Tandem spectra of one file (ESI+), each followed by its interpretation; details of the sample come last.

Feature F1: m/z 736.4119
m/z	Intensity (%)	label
83.0494	100	C5H7O+
101.0598	39	C5H9O2+
183.1017	33	C10H15O3+
201.1122	12	C10H17O4+
283.1545	4	C15H23O5+
301.1648	6	C15H25O6+
Result: Ion formula probably C35H62NO15+. Retention 5.3 min.

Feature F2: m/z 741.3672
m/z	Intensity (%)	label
91.9047	4
130.0654	15
223.0942	34	C10H16NaO4+
241.1050	13	C10H18NaO5+
323.1467	47	C15H24NaO6+
323.1842	3
341.1571	15	C15H26NaO7+
423.1992	26	C20H32NaO8+
441.2089	14	C20H34NaO9+
523.2495	12
541.2642	6
623.3024	6	C30H48NaO12+ loss of C5H10O3
641.3146	7
741.3666	100	C35H58NaO15+ (precursor)
Result: Ion C35H58NaO15+, likely [M+Na]+ of C35H58O15; structure open. Retention 5.3 min.

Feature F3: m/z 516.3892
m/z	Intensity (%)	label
100.0758	4	C5H10NO+
118.0863	24	C5H12NO2+
216.1235	3	C10H18NO4+
252.1444	82	C10H22NO6+
436.3799	4	C27H50NO3+ loss of CH4O4
454.3892	7	C27H52NO4+ loss of CH2O3
498.3788	44	C28H52NO6+ loss of H2O
516.3881	100	C28H54NO7+ (precursor)
Result: [M+H]+ of C28H53NO7; a weak lead is LDGCC 18:1, CCCCCCCCC=CCCCCCCCC(=O)OCC(O)COC(OCC[N+](C)(C)C)C(=O)[O-] or something close to it. Retention 5.4 min.
Structure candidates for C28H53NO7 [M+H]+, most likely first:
- LDGCC 18:1, CCCCCCCCC=CCCCCCCCC(=O)OCC(O)COC(OCC[N+](C)(C)C)C(=O)[O-] (0.19)
- none of these (0.81)

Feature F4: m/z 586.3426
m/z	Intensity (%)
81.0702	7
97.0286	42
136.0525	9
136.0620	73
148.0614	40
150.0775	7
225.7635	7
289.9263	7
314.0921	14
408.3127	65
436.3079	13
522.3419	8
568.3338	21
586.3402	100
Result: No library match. No confident formula. Losses from the precursor: H2O to 568.3338. Small ions: 150.0775 C6H8N5+, 136.0620 C5H6N5+, 97.0286 C5H5O2+, 81.0702 C6H9+. Commonly read as 136.0620 (protonated adenine), though other structures fit. Retention 5.4 min.

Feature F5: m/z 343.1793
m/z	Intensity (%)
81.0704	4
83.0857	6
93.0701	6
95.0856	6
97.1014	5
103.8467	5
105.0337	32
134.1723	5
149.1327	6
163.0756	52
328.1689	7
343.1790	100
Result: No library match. No confident formula. Small ions: 149.1327 C11H17+, 97.1014 C7H13+, 95.0856 C7H11+, 93.0701 C7H9+, 83.0857 C6H11+, 81.0704 C6H9+. Retention 5.4 min.

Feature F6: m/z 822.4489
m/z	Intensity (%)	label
83.0494	100	C5H7O+
101.0598	29	C5H9O2+
169.0860	12	C9H13O3+
183.1018	30	C10H15O3+
187.0972	4	C9H15O4+
201.1127	6	C10H17O4+
283.1549	4	C15H23O5+
Result: Ion formula probably C39H68NO17+. Retention 5.5 min.

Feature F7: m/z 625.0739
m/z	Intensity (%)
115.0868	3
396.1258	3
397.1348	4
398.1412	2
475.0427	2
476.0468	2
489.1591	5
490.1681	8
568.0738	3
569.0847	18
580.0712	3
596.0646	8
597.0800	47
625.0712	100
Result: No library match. No confident formula. Losses from the precursor: CO to 597.0800. Small ions: 115.0868 C5H11N2O+. Retention 5.5 min.

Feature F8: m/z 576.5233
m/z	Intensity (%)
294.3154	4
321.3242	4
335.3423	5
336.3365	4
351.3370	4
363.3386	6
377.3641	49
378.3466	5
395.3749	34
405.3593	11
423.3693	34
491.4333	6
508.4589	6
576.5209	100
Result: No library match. No confident formula. Losses from the precursor: C5H8 to 508.4589. Retention 5.6 min.

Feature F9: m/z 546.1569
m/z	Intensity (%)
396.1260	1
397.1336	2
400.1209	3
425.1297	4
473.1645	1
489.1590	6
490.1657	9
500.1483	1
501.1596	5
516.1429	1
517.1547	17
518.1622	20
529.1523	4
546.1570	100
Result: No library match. Formula candidates: C21H28N3O14+ (score 0.42, explains 93%). Losses from the precursor: CO to 518.1622. Retention 5.7 min.

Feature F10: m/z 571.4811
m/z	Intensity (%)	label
115.0868	100	C5H11N2O+
116.0708	9	C5H10NO2+
361.3218	7
379.3323	30	C23H43N2O2+ loss of C8H20N2O3
380.3160	8	C23H42NO3+ loss of C8H21N3O2
397.3428	18	C23H45N2O3+ loss of C8H18N2O2
553.4534	4
Result: Ion formula probably C31H63N4O5+. Retention 5.7 min.

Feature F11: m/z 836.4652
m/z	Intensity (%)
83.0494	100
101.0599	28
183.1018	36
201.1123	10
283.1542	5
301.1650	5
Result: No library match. No confident formula. Small ions: 101.0599 C5H9O2+, 83.0494 C5H7O+. Retention 5.7 min.

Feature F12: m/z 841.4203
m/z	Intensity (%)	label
123.0422	4	C5H8NaO2+
223.0947	62	C10H16NaO4+
241.1056	16	C10H18NaO5+
323.1469	89	C15H24NaO6+
341.1570	19	C15H26NaO7+
423.1998	45	C20H32NaO8+
441.2116	18
523.2520	18
541.2629	10
623.3049	15
641.3184	5	C32H49O13+
723.3563	8
741.3685	4
841.4196	100	C40H66NaO17+ (precursor)
Result: Ion formula probably C40H66NaO17+. Retention 5.7 min.

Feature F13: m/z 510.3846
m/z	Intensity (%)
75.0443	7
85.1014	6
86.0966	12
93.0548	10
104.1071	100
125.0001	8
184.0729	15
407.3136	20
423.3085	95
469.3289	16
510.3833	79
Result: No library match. No confident formula. Small ions: 104.1071 C5H14NO+, 93.0548 C3H9O3+, 86.0966 C5H12N+, 85.1014 C6H13+, 75.0443 C3H7O2+. Commonly read as 104.1071 (choline), though other structures fit. Retention 5.7 min.

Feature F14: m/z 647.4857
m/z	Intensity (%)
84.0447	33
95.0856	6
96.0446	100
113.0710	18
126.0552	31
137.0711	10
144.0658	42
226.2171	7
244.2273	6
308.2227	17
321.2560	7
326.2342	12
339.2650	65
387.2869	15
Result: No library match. Formula candidates: C34H67N2O9+ (score 0.38, explains 97%). Small ions: 144.0658 C6H10NO3+, 137.0711 C7H9N2O+, 126.0552 C6H8NO2+, 113.0710 C5H9N2O+, 96.0446 C5H6NO+, 95.0856 C7H11+, 84.0447 C4H6NO+. Commonly read as 84.0447 (glutamate or glutamine fragment), though other structures fit. Retention 5.8 min.

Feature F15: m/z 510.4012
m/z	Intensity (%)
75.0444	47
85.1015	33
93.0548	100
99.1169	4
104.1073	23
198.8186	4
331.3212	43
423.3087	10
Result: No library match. Formula candidates: C26H56NO8+ (score 0.75, explains 74%). If C26H56NO8+: assigned ions: 331.3212 C20H43O3+, 99.1169 C7H15+, 93.0548 C3H9O3+, 85.1015 C6H13+, 75.0444 C3H7O2+. Retention 5.8 min.

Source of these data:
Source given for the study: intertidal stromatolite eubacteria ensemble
MS platform: Q Exactive
Preparation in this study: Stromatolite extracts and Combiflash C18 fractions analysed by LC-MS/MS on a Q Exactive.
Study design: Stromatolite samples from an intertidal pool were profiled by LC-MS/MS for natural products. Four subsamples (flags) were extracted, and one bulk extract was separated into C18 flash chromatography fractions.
This injection: setting: intertidal pool; flag: 10; material: stromatolite
Dataset: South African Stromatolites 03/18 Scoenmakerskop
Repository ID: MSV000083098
